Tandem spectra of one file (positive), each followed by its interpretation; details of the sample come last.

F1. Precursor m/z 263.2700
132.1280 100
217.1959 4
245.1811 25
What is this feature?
Ion formula probably C14H35N2O2+. This scan alone may not settle the call. Some main peaks are unassigned, so the spectrum may be mixed. Elutes at 14.2 min.

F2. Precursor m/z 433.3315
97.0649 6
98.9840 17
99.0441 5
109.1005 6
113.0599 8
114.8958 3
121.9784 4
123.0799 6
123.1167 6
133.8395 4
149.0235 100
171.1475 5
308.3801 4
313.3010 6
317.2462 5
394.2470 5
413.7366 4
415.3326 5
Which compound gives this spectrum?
Ion formula probably C27H45O4+. Estimated probability 0.87. Elutes at 14.2 min.
Annotated peaks: m/z 317.2462 C21H33O2+ | m/z 149.0235 C8H5O3+ | m/z 123.1167 C9H15+ | m/z 123.0799 C8H11O+ | m/z 113.0599 C6H9O2+ | m/z 109.1005 C8H13+ | m/z 99.0441 C5H7O2+ | m/z 97.0649 C6H9O+

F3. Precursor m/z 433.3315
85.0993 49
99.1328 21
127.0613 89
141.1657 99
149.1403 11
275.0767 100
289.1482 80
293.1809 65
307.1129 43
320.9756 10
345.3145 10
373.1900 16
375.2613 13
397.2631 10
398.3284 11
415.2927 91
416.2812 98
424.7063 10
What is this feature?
Ion formula probably C27H45O4+. This scan alone may not settle the call. Some main peaks are unassigned, so the spectrum may be mixed. Elutes at 14.2 min.

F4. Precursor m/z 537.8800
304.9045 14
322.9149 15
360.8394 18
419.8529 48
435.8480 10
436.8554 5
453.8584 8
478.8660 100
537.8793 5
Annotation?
Likely inorganic or metal-containing ion. Estimated probability 0.80. Elutes at 14.2 min.

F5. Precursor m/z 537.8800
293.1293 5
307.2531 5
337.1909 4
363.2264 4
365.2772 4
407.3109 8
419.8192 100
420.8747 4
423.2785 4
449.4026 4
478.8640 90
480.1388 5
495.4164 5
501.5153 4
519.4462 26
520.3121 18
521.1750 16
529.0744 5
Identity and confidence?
Likely inorganic or metal-containing ion. Estimated probability 0.80. Elutes at 14.2 min.

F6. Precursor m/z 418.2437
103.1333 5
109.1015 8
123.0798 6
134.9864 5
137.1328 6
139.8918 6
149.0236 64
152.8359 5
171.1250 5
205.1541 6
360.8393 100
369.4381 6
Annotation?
Low-mass fragments fit 137.1328 C10H17+, 109.1015 C8H13+. Elutes at 14.2 min.

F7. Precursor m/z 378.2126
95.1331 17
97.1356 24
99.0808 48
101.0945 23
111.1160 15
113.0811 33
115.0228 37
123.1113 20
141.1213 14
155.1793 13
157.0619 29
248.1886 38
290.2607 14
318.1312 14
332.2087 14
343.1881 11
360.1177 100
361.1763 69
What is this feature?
Low-mass fragments fit 155.1793 C11H23+, 99.0808 C6H11O+. Elutes at 14.3 min.

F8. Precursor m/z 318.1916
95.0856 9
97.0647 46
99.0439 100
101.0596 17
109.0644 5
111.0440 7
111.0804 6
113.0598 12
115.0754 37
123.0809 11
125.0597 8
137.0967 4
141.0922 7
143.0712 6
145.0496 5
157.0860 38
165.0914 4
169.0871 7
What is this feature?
C15H28NO6+; most likely C15H24O6 as [M+NH4]+. No structure assigned. Estimated probability 0.88. Elutes at 14.3 min.
Annotated peaks: m/z 165.0914 C10H13O2+ | m/z 157.0860 C8H13O3+ | m/z 145.0496 C6H9O4+ | m/z 143.0712 C7H11O3+ | m/z 125.0597 C7H9O2+ | m/z 123.0809 C8H11O+ | m/z 115.0754 C6H11O2+ | m/z 113.0598 C6H9O2+ | m/z 111.0804 C7H11O+ | m/z 111.0440 C6H7O2+ | m/z 109.0644 C7H9O+ | m/z 101.0596 C5H9O2+ | m/z 99.0439 C5H7O2+ | m/z 97.0647 C6H9O+ | m/z 95.0856 C7H11+
Possible structures for C15H24O6 [M+NH4]+ (probability): 11% CC=COC1C(C2COC(C)(C)O2)OC2OC(C)(C)OC21 | 89% none of these

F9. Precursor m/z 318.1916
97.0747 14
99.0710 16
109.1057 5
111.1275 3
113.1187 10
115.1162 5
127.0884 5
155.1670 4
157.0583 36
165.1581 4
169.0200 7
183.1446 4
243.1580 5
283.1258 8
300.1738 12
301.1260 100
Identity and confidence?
Ion formula probably C15H28NO6+. This scan alone may not settle the call. Some main peaks are unassigned, so the spectrum may be mixed. Elutes at 14.3 min.

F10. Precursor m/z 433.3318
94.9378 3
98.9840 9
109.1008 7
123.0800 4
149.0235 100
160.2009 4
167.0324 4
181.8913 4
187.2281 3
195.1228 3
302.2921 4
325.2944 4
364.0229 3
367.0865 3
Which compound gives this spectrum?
Ion formula probably C27H45O4+. This scan alone may not settle the call. Estimated probability 0.70. Elutes at 14.3 min.
Annotated peaks: m/z 149.0235 C8H5O3+ | m/z 123.0800 C8H11O+ | m/z 109.1008 C8H13+

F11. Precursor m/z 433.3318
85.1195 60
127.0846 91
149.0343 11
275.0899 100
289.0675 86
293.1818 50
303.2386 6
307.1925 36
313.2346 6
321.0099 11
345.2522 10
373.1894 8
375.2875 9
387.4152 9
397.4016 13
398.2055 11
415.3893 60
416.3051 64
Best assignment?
Ion formula probably C27H45O4+. This scan alone may not settle the call. Some main peaks are unassigned, so the spectrum may be mixed. Elutes at 14.3 min.

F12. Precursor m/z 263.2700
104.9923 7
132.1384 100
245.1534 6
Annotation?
Ion formula probably C14H35N2O2+. Estimated probability 0.74. Elutes at 14.3 min.
Annotated peaks: m/z 132.1384 C7H18NO+

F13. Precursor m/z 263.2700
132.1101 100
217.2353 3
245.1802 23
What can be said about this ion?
Ion formula probably C14H35N2O2+. This scan alone may not settle the call. Some main peaks are unassigned, so the spectrum may be mixed. Elutes at 14.3 min.

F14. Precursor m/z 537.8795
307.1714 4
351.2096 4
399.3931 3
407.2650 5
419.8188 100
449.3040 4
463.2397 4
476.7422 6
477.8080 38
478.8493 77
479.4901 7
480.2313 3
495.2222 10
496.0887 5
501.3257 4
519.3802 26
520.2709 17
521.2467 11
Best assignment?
Likely inorganic or metal-containing ion. This scan alone may not settle the call. Estimated probability 0.78. Elutes at 14.4 min.

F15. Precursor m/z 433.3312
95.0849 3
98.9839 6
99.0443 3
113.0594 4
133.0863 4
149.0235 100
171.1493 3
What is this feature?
Ion formula probably C27H45O4+. Estimated probability 0.87. Elutes at 14.5 min.
Annotated peaks: m/z 149.0235 C8H5O3+

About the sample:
Mass spectrometer: LTQ Velos ETD
Preparation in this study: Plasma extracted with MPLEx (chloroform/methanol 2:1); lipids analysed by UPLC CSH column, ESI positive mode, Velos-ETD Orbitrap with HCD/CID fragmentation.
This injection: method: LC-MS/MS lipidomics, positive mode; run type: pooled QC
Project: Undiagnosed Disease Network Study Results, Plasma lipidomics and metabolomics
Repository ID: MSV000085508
